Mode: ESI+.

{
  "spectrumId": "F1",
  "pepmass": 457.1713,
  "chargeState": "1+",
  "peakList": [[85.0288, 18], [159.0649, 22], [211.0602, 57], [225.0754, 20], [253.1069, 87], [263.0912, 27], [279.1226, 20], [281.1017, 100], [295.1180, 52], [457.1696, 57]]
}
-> Mass differences fit C6H10O5 to 295.1180. Best ion formula, uncertain: C21H29O11+. This scan alone may not settle the call. Confidence 0.78. RT 4.5 min.

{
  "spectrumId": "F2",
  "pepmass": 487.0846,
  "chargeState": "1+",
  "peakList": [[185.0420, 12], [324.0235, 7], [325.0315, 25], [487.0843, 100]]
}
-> Mass differences fit C6H10O5 to 325.0315. [M+Na]+ of C21H20O12; a weak lead is Hyperoside, O=c1c(OC2OC(CO)C(O)C(O)C2O)c(-c2ccc(O)c(O)c2)oc2cc(O)cc(O)c12 or something close to it. Confidence 0.65. RT 4.6 min.
Possible structures for C21H20O12 [M+Na]+ (probability): Hyperoside, O=c1c(OC2OC(CO)C(O)C(O)C2O)c(-c2ccc(O)c(O)c2)oc2cc(O)cc(O)c12 (65%) | Isoquercitroside, O=c1c(OC2OC(C(O)CO)C(O)C2O)c(-c2ccc(O)c(O)c2)oc2cc(O)cc(O)c12 (8%) | something else (27%)

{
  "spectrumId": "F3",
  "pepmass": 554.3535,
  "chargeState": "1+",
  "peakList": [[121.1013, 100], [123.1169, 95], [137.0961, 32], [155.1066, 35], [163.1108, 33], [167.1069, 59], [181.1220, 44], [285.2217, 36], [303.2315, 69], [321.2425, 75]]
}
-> Best ion formula, uncertain: C26H52NO11+. Another ion of the same compound would help confirm this. Confidence 0.58. RT 4.5 min.

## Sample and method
Organism: Schoenoplectus pungens
Acquired on: Orbitrap Fusion
Setting: botanical garden, adult live plants
Material: leaf
Project: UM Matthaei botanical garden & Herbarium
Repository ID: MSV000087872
